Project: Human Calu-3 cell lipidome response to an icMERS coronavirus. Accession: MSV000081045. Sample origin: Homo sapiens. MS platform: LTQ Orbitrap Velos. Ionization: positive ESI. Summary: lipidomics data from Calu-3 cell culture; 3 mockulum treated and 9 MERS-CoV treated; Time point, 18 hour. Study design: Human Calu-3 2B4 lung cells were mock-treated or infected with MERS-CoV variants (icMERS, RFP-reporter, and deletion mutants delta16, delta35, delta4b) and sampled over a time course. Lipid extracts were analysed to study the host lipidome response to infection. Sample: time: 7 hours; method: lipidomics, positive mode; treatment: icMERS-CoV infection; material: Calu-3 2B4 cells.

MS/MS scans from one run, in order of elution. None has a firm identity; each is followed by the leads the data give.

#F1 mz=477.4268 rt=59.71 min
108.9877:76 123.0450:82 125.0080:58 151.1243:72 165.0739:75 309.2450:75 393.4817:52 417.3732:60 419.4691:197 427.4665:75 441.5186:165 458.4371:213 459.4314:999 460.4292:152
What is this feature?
Ion formula probably C29H58NaO3+. This ion alone may not settle the call.

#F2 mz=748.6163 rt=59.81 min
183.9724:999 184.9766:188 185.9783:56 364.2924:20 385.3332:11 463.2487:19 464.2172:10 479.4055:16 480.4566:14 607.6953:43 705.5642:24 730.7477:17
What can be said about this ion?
Ion formula probably C42H87NO7P+. This scan alone may not settle the call. Much of the strong signal is not assigned to this ion.

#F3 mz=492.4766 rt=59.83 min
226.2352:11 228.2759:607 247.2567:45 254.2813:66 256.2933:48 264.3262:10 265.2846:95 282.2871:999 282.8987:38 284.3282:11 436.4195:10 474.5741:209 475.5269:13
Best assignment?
Ion formula probably C32H62NO2+. This scan alone may not settle the call. Much of the strong signal is not assigned to this ion.

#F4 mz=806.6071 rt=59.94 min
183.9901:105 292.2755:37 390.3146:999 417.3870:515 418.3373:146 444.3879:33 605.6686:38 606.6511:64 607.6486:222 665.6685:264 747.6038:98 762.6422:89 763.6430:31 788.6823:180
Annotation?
Ion formula probably C47H85NO7P+. This scan alone may not settle the call.
Peak formulas, by exact mass: 747.6038 C46H84O5P+ (loss of CHNO2)

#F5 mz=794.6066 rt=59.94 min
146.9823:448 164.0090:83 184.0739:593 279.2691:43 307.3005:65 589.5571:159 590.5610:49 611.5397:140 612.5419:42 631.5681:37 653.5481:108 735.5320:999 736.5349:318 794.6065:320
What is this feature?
Tentatively the lipid PC O-36:2 (C44H86NO7P, [M+Na]+).
Peak formulas, by exact mass: 146.9823 C2H5NaO4P+ | 164.0090 C2H8NNaO4P+ | 279.2691 C19H35O+ | 307.3005 C21H39O+ | 589.5571 C39H73O3+ | 735.5320 C41H77NaO7P+ (loss of C3H9N) | 794.6065 C44H86NNaO7P+ precursor

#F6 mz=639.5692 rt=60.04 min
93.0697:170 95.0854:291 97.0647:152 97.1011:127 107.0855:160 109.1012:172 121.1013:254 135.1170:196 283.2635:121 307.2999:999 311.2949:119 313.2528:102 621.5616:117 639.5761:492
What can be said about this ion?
Ion formula probably C43H75O3+.
Peak formulas, by exact mass: 93.0697 C7H9+ | 95.0854 C7H11+ | 97.0647 C6H9O+ | 97.1011 C7H13+ | 107.0855 C8H11+ | 109.1012 C8H13+ | 121.1013 C9H13+ | 135.1170 C10H15+ | 283.2635 C18H35O2+ | 307.2999 C21H39O+ | 311.2949 C20H39O2+ | 313.2528 C22H33O+ | 621.5616 C43H73O2+ (loss of H2O) | 639.5761 C43H75O3+ precursor

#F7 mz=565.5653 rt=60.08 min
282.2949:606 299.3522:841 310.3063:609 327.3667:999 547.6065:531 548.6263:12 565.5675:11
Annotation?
Composition C36H73N2O2+; not identified further. This scan alone may not settle the call. Much of the strong signal is not assigned to this ion.

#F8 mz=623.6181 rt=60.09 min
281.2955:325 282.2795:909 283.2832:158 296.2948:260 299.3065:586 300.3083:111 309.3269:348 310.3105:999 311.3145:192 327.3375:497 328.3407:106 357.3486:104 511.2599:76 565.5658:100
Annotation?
Ion formula probably C38H79N4O2+. This scan alone may not settle the call.
Candidates for C38H78N4O2 [M+H]+, with the chance of each: CCCCCCCCCCCCCCCC(=O)NCCNCCNCCNC(=O)CCCCCCCCCCCCCCC 0.27 | other 0.73
Peak formulas, by exact mass: 281.2955 C18H37N2+ | 282.2795 C18H36NO+ | 296.2948 C19H38NO+ | 299.3065 C18H39N2O+ | 309.3269 C20H41N2+ | 310.3105 C20H40NO+ | 327.3375 C20H43N2O+ | 357.3486 C21H45N2O2+ | 565.5658 C36H73N2O2+ (loss of C2H6N2)
